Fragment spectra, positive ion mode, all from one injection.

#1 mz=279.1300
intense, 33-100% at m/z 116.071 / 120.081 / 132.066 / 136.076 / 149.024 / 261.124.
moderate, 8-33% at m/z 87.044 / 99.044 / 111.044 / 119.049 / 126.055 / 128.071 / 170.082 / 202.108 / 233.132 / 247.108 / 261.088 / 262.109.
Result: Fragments with one fitting formula: 170.082 C8H12NO3+, 136.076 C8H10NO+, 132.066 C5H10NO3+, 128.071 C6H10NO2+, 126.055 C6H8NO2+, 120.081 C8H10N+, 116.071 C5H10NO2+, 111.044 C6H7O2+, 99.044 C5H7O2+, 87.044 C4H7O2+. Often a marker: 136.076 (tyrosine immonium), 120.081 (phenylalanine immonium); isomers are possible. Retention time: 131 s.

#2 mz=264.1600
intense, 33-100% at m/z 264.160 [precursor].
faint, 0-8% at m/z 84.045 [C4H6NO+] / 84.081 [C5H10N+] / 86.060 [C4H8NO+] / 86.097 [C5H12N+] / 110.060 [C6H8NO+] / 111.044 [C6H7O2+] / 120.081 [C8H10N+] / 128.070 [C6H10NO2+] / 190.123 [C12H16NO+ (loss of C3H6O2)] / 200.092 / 204.101 / 204.138 [C13H18NO+ (loss of C2H4O2)] / 218.118 [C13H16NO2+ (loss of C2H6O)] / 220.133 [C13H18NO2+ (loss of C2H4O)] / 232.118 / 246.112 / 246.151.
Result: Ion formula probably C15H22NO3+. Retention time: 147 s.

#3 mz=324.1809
intense, 33-100% at m/z 324.181 [precursor].
moderate, 8-33% at m/z 152.071 [C8H10NO2+] / 192.138 [C12H18NO+].
faint, 0-8% at m/z 84.044 [C4H6NO+] / 84.081 [C5H10N+] / 86.097 [C5H12N+] / 110.072 / 110.097 [C7H12N+] / 120.081 [C8H10N+] / 129.102 / 150.078 / 278.103 / 278.142 / 279.133 / 306.094 / 306.137 / 306.173 / 307.129.
Result: Ion formula probably C17H26NO5+. This ion alone may not settle the call. Retention time: 149 s.

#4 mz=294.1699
intense, 33-100% at m/z 294.170 [precursor].
faint, 0-8% at m/z 83.061 / 84.045 [C4H6NO+] / 84.081 [C5H10N+] / 86.097 [C5H12N+] / 101.060 [C5H9O2+] / 102.055 [C4H8NO2+] / 120.081 [C8H10N+] / 127.032 / 139.039 [C7H7O3+] / 166.086 [C9H12NO2+] / 201.066 / 231.114 / 234.149 [C14H20NO2+ (loss of C2H4O2)] / 262.129 / 276.132 / 276.161 / 277.118.
Result: Ion formula probably C16H24NO4+. This scan alone may not settle the call. Retention time: 147 s.

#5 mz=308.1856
intense, 33-100% at m/z 308.186 [precursor].
moderate, 8-33% at m/z 84.081 [C5H10N+].
faint, 0-8% at m/z 84.045 [C4H6NO+] / 86.096 [C5H12N+] / 98.060 [C5H8NO+] / 110.060 [C6H8NO+] / 111.044 [C6H7O2+] / 120.081 [C8H10N+] / 128.071 [C6H10NO2+] / 129.102 / 216.143 / 244.173 / 258.097 / 276.106 / 290.106 / 290.140 / 290.176 [C17H24NO3+ (loss of H2O)] / 291.134.
Result: Ion formula probably C17H26NO4+. This scan alone may not settle the call. Retention time: 155 s.

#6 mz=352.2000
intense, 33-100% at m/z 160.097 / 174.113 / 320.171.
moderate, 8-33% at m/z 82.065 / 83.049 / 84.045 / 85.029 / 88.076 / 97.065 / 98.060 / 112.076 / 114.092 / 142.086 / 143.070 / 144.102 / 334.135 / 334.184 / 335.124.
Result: Fragments with one fitting formula: 174.113 C8H16NO3+, 160.097 C7H14NO3+, 144.102 C7H14NO2+, 143.070 C7H11O3+, 142.086 C7H12NO2+, 114.092 C6H12NO+, 112.076 C6H10NO+, 98.060 C5H8NO+, 97.065 C6H9O+, 88.076 C4H10NO+, 85.029 C4H5O2+, 84.045 C4H6NO+, 83.049 C5H7O+, 82.065 C5H8N+. Retention time: 140 s.

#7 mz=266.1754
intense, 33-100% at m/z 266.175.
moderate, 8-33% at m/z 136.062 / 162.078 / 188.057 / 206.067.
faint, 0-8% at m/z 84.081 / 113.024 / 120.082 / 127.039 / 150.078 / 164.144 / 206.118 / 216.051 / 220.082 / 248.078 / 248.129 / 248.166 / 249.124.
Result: Ion formula probably C15H24NO3+. This scan alone may not settle the call. Retention time: 125 s.

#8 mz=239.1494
intense, 33-100% at m/z 89.060 [C4H9O2+ (piece *CCOCCO)] / 133.086 [C6H13O3+ (piece *CCOCCOCCO)].
faint, 0-8% at m/z 101.060 / 130.086 / 139.075 / 151.097 / 165.103 / 177.113 [C8H17O4+ (piece *CCOCCOCCOCCO)] / 195.125 / 203.118 / 207.114 / 221.129.
Result: Likely pentaethylene glycol, OCCOCCOCCOCCOCCO (C10H22O6, [M+H]+). Retention time: 136 s.
Chance of each structure for C10H22O6 [M+H]+: 0.82 pentaethylene glycol, OCCOCCOCCOCCOCCO | 0.18 something else

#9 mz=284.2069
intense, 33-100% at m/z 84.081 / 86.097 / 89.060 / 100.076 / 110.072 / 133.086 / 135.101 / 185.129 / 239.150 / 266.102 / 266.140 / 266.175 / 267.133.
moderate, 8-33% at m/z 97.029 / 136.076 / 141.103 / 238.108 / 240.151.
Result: The ion is C12H30NO6+. This scan alone may not settle the call. Retention time: 149 s.

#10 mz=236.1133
intense, 33-100% at m/z 159.065 [C7H11O4+ (loss of C2H7NO2)].
moderate, 8-33% at m/z 86.060 / 107.086 [C8H11+] / 218.118.
faint, 0-8% at m/z 98.060 / 99.044 / 105.070 [C8H9+] / 111.044 / 117.055 / 126.055 / 172.112 / 174.128 / 176.107 / 178.086 / 190.123 / 192.102 / 200.107 / 218.153.
Result: Likely triacetin, CC(=O)OCC(COC(C)=O)OC(C)=O (C9H14O6, [M+NH4]+). Retention time: 129 s.
Chance of each structure for C9H14O6 [M+NH4]+: 0.79 triacetin, CC(=O)OCC(COC(C)=O)OC(C)=O | 0.04 1,1-diacetyloxypropan-2-yl acetate, CC(=O)OC(C)C(OC(C)=O)OC(C)=O | 0.17 something else

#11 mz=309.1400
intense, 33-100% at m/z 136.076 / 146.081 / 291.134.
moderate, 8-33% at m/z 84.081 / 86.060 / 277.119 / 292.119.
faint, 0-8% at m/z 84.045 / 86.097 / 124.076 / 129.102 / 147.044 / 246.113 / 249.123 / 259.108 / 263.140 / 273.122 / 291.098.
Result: Fragments with one fitting formula: 146.081 C6H12NO3+, 136.076 C8H10NO+, 129.102 C6H13N2O+, 124.076 C7H10NO+, 86.097 C5H12N+, 86.060 C4H8NO+, 84.081 C5H10N+. Often a marker: 136.076 (tyrosine immonium); isomers are possible. Retention time: 155 s.

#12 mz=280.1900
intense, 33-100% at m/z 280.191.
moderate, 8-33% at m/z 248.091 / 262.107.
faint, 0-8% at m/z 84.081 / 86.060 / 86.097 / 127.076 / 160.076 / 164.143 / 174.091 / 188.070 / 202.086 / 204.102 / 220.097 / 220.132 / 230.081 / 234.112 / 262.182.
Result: Likely calcium adduct ion: CaC10H30N3O3+. Retention time: 155 s.

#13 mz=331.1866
intense, 33-100% at m/z 331.187 [precursor].
moderate, 8-33% at m/z 127.033 / 186.100 / 225.124 [C11H17N2O3+] / 252.111 [C12H16N2O4+•] / 253.119 [C12H17N2O4+ (loss of C3H10O2)] / 257.113 [C11H17N2O5+ (loss of C4H10O)] / 284.137 [C13H20N2O5+•].
faint, 0-8% at m/z 125.035 [C5H5N2O2+] / 137.071 [C7H9N2O+] / 153.030 [C6H5N2O3+] / 197.092 [C9H13N2O3+] / 224.116 [C11H16N2O3+•] / 225.087 / 267.134 [C13H19N2O4+ (loss of C2H8O2)] / 285.145 [C13H21N2O5+ (loss of C2H6O)] / 301.139 [C13H21N2O6+ (loss of C2H6)] / 316.163 [C14H24N2O6+•].
Result: Likely formula C15H26N2O6 ([M+H]+, ion C15H27N2O6+). Likely class: Carboxylic acids and derivatives. Retention time: 150 s.
Chance of each structure for C15H26N2O6 [M+H]+: 0.11 CN=C1CC(O)(CO)CC(NC(C(=O)OC)C(C)OC)=C1OC (in silico) | 0.89 something else

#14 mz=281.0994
intense, 33-100% at m/z 136.062 [C5H6N5+] / 162.041 [C6H4N5O+].
moderate, 8-33% at m/z 120.066 [C4H10NO3+] / 281.101 [precursor].
faint, 0-8% at m/z 124.076 / 245.129 / 263.139.
Result: Tentatively 3-hydroxy-2-(7H-purin-6-ylcarbamoylamino)butanoic acid, CC(O)C(NC(=O)Nc1ncnc2nc[nH]c12)C(=O)O (C10H12N6O4, [M+H]+). Retention time: 144 s.
Chance of each structure for C10H12N6O4 [M+H]+: 0.66 3-hydroxy-2-(7H-purin-6-ylcarbamoylamino)butanoic acid, CC(O)C(NC(=O)Nc1ncnc2nc[nH]c12)C(=O)O | 0.34 something else

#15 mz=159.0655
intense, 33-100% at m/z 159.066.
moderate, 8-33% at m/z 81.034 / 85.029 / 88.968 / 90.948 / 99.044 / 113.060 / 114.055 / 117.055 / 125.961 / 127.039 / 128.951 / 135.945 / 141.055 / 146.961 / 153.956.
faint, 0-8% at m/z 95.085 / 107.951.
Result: The ion is C7H11O4+. Possibly formed in the source. Retention time: 127 s.

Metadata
Source given for the study: environmental samples
MS platform: Q Exactive
Preparation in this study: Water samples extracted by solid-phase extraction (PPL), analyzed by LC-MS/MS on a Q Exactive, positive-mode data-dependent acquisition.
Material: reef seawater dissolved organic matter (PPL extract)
Setting: coral reef, Moorea
Extract: solid-phase extraction (PPL)
Data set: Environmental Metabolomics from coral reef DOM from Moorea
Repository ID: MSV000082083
